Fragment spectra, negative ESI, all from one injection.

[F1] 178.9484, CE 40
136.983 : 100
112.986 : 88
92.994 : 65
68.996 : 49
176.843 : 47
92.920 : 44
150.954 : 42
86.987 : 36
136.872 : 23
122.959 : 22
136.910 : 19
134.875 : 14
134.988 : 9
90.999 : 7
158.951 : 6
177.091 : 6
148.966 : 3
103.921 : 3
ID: Likely inorganic or metal-containing ion. The spectrum may be mixed. Observed at 363 s.

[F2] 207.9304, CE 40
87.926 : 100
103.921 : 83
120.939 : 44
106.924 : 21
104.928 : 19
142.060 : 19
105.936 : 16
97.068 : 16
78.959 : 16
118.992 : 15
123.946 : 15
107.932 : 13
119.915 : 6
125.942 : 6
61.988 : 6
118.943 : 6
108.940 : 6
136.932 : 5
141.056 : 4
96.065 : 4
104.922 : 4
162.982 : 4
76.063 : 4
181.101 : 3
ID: Likely inorganic or metal-containing ion. Observed at 366 s.

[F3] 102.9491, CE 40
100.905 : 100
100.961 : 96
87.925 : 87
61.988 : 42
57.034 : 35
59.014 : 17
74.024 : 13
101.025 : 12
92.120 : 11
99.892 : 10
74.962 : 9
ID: No confident match or formula. The spectrum may be mixed. Observed at 362 s.

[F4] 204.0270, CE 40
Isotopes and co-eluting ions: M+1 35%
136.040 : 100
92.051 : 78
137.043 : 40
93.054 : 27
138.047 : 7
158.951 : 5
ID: Not annotated. Observed at 364 s.

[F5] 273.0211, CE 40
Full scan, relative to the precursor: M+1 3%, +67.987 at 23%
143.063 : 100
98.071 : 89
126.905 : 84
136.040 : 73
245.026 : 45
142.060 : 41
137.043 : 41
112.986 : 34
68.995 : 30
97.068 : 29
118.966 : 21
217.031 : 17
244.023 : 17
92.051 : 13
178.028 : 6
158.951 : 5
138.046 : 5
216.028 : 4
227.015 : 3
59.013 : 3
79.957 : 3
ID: Losses from the precursor: CO to 245.026. Observed at 364 s.

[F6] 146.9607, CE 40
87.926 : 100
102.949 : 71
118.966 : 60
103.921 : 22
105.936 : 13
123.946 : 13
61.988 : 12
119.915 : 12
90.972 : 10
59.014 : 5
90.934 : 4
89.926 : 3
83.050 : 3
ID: Likely inorganic or metal-containing ion. The spectrum may be mixed. Observed at 365 s.

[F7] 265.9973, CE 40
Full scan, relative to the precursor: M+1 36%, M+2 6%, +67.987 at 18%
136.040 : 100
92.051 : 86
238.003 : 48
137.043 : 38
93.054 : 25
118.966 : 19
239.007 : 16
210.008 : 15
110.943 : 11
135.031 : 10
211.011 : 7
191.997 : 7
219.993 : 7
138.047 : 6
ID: Losses from the precursor: CO to 238.003. Observed at 363 s.

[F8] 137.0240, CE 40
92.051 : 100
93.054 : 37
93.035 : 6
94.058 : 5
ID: Ion C7H5O3-, likely [M-H]- of C7H6O3; structure open. Much of the strong signal is not assigned to this ion. The spectrum may be mixed. Observed at 364 s.

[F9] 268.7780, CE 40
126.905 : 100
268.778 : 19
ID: Likely inorganic or metal-containing ion. This scan alone may not settle the call. Observed at 365 s.

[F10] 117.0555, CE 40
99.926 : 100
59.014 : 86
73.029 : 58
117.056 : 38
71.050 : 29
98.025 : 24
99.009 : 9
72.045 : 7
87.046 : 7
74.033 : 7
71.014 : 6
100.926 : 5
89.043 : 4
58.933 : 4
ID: Composition C5H9O3-; not identified further. The spectrum may be mixed. Observed at 363 s.
Peak assignments: 59.014 = C2H3O2-; 71.014 = C3H3O2-; 71.050 = C4H7O-; 73.029 = C3H5O2-; 87.046 = C4H7O2-; 117.056 = C5H9O3- (precursor)

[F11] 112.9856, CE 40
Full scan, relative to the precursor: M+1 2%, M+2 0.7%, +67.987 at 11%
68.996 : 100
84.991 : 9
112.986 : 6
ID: Ion C2F3O2-, likely [M-H]- of C2HF3O2; structure open. Observed at 365 s.
Peak assignments: 68.996 = CF3-; 84.991 = CF3O-; 112.986 = C2F3O2- (precursor)
Chance of each structure for C2HF3O2 [M-H]-: Trifluoroacetic acid, O=C(O)C(F)(F)F, p=55%; not listed, p=45%

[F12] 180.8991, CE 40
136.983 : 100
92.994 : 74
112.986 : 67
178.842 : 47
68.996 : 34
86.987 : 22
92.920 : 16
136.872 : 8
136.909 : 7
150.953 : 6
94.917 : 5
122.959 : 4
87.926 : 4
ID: Likely inorganic or metal-containing ion. The spectrum may be mixed. Observed at 364 s.

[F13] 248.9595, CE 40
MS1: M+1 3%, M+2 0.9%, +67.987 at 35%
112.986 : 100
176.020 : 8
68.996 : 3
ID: Likely inorganic or metal-containing ion. This scan alone may not settle the call. Observed at 363 s.

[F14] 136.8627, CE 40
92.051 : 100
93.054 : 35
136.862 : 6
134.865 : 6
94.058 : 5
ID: Likely inorganic or metal-containing ion. This scan alone may not settle the call. The spectrum may be mixed. Observed at 363 s.

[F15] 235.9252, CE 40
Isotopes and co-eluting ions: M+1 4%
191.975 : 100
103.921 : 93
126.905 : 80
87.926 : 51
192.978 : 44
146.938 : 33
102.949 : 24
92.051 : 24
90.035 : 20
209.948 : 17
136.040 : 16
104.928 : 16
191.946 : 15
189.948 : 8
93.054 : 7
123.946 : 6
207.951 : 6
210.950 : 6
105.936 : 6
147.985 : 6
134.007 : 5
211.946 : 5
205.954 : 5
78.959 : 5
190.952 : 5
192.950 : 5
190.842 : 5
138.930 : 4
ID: Likely inorganic or metal-containing ion. Observed at 362 s.

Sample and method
Organism: Caenorhabditis elegans
Treatment: heat shock
Fraction: 4-4.5 min
Method: negative mode
Run details: fractionation: fraction 4-4.5 min
Study: Heatshock response of C. elegans using IROA (II)
